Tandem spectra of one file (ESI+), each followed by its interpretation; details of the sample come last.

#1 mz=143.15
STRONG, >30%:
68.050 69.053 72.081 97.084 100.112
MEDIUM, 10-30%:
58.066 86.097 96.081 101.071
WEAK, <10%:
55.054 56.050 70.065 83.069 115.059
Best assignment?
No confident match or formula. Retention 7.5 min.

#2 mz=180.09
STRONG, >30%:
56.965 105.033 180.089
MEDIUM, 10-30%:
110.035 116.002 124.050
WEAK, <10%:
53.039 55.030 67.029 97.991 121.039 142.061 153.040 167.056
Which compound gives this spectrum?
Not annotated. Retention 7.4 min.

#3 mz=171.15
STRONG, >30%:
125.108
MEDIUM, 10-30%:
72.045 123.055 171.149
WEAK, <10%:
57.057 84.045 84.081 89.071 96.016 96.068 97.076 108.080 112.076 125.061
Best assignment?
Small ions: 125.108 C7H13N2+, 112.076 C6H10NO+, 89.071 C3H9N2O+, 84.081 C5H10N+, 84.045 C4H6NO+, 72.045 C3H6NO+. Retention 7.5 min.

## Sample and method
Organism or sample type: Homo sapiens
Acquired on: Q Exactive
Smoking: NonSmoker
Extract: chloroform/methanol/water (1:3:1)
Clinical group: resistant hypertension patients
Method: pHILIC, Q Exactive, positive mode MS/MS
Material: urine
Project: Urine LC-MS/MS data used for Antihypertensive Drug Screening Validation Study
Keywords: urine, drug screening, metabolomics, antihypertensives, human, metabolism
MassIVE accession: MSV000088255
